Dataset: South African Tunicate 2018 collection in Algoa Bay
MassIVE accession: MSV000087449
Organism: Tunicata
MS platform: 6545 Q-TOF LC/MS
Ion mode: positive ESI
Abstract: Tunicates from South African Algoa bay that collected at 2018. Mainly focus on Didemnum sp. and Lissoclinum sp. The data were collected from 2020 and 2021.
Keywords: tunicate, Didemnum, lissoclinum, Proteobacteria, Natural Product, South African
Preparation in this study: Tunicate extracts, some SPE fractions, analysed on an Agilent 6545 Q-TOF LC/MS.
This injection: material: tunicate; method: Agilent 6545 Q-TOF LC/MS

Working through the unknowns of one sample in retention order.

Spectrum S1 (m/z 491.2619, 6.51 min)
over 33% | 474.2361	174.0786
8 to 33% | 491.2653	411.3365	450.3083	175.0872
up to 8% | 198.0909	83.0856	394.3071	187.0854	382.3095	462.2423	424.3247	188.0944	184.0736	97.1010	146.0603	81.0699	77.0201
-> Neutral losses: NH3 to 474.2361. Small ions: 83.0856 C6H11+. Ranked ion formulas (unconfirmed): C23H40KN4O5+ (score 0.13, explains 69%).

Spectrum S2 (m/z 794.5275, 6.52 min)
over 33% | 794.5359 [C44H77NO9P+ precursor]	184.0730 [C5H15NO4P+]
8 to 33% | 86.0964 [C5H12N+]
up to 8% | 146.9815	735.5231	97.1008 [C7H13+]	358.3679 [C22H48NO2+]	124.9995 [C2H6O4P+]	83.0853 [C6H11+]	203.1879	764.6577	334.2708	777.9400	291.6877	292.7651	278.7315	282.1935	360.7788	330.0995
-> Likely the lipid PC 36:6;O (C44H76NO9P, [M+H]+).

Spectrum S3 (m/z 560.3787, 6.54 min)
over 33% | 103.0389 [C4H7O3+]
8 to 33% | 121.0646 [C8H9O+]	291.2313 [C19H31O2+]	165.0910 [C10H13O2+]	560.3792 [C29H54NO9+ precursor]
up to 8% | 247.2049 [C17H27O+]	147.0654 [C6H11O4+]	85.1011 [C6H13+]	147.0803 [C10H11O+]	235.1163	209.1174	89.0597	87.0439	417.2110	501.3304	335.2577	133.0859	273.2206	331.9475	403.3246	86.0968	104.1069	91.0540	135.0799	137.8365	119.8593
-> Ion C29H54NO9+, likely [M+NH4]+ of C29H50O9; structure open.
Chance of each structure for C29H50O9 [M+NH4]+: CCCCCCCCCc1ccc(OCCOCCOCCOCCOCCOCCOCC(=O)O)cc1, p=0.20 | CCC(C)CCC(CC)c1ccc(OCCOCCOCCOCCOCCOCCOCC(=O)O)cc1, p=0.06 | not listed, p=0.74

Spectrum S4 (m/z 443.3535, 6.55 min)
over 33% | 443.3535 [C29H47O3+ precursor]	81.0699 [C6H9+]	425.3432
8 to 33% | 95.0854 [C7H11+]	175.1117 [C12H15O+]	105.0698 [C8H9+]	107.0854 [C8H11+]	145.1009 [C11H13+]	109.1010 [C8H13+]	83.0855 [C6H11+]	119.0857 [C9H11+]	379.3364 [C28H43+ (loss of CH2O2 + H2O)]	93.0698 [C7H9+]	121.1008 [C9H13+]	407.3304 [C29H43O+ (loss of 2 H2O)]	131.0854 [C10H11+]	191.1068 [C12H15O2+]	97.1011 [C7H13+]	159.1169 [C12H15+]	147.0802 [C10H11O+]	133.1012 [C10H13+]	147.1166 [C11H15+]	173.0965 [C12H13O+]	85.1012 [C6H13+]	143.0858 [C11H11+]	159.0802 [C11H11O+]	157.1014 [C12H13+]	121.0649 [C8H9O+]
up to 8% | 123.1167 [C9H15+]	111.1166 [C8H15+]	161.0960 [C11H13O+]	91.0542 [C7H7+]	197.1326 [C15H17+]	165.0906 [C10H13O2+]	144.0809	85.0283 [C4H5O2+]
-> Ion C29H47O3+, likely [M+H]+ of C29H46O3; structure open.
Chance of each structure for C29H46O3 [M+H]+: CC(CCC(C)C1CCC2C3=CC(=O)C4(O)CC(O)CCC4(C)C3CCC21C)C1CC1C, p=0.07 | CC(CCC(C)C1CCC2C1(C)CCC1C23C=CC2(CC(O)CCC12C)OO3)C1CC1C, p=0.05 | not listed, p=0.88

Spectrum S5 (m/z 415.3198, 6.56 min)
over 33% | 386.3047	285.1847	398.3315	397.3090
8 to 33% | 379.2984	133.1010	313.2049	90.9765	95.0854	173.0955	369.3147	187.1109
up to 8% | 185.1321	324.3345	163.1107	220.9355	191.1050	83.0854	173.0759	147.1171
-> Tentative composition C27H43O3+. Much of the strong signal is not assigned to this ion.

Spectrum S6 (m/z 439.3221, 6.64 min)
over 33% | 439.3184 [C29H43O3+ precursor]
8 to 33% | 239.1423 [C17H19O+]	363.2671 [C26H35O+ (loss of C3H8O2)]	83.0856 [C6H11+]	381.2785 [C26H37O2+ (loss of C3H6O)]	422.3419	93.0699 [C7H9+]	421.3100 [C29H41O2+ (loss of H2O)]	107.0854 [C8H11+]	173.0956 [C12H13O+]
up to 8% | 95.0854 [C7H11+]	221.1171 [C13H17O3+]	81.0698 [C6H9+]	389.2835 [C28H37O+ (loss of CH6O2)]	144.0806	163.1481 [C12H19+]	109.1010 [C8H13+]	407.2954 [C28H39O2+ (loss of CH4O)]	91.0538 [C7H7+]	393.3183	191.1067 [C12H15O2+]	263.1431	123.1162 [C9H15+]	211.1106 [C15H15O+]	257.1521 [C17H21O2+]	97.1009 [C7H13+]	235.1484 [C18H19+]	105.0698 [C8H9+]	199.1116 [C14H15O+]	159.1176 [C12H15+]
-> Tentative composition C29H43O3+. A better scan would help confirm this.

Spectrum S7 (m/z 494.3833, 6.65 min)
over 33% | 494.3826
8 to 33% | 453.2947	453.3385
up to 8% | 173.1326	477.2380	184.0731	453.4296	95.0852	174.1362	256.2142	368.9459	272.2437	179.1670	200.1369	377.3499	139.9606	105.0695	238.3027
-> Small ions: 173.1326 C13H17+, 95.0852 C7H11+.

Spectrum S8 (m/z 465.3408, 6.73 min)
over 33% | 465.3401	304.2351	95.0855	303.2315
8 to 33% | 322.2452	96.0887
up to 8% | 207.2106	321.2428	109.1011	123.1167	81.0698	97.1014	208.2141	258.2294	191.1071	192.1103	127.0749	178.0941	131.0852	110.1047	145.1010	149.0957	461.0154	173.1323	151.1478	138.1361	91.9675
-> Small ions: 123.1167 C9H15+, 109.1011 C8H13+, 95.0855 C7H11+, 81.0698 C6H9+.
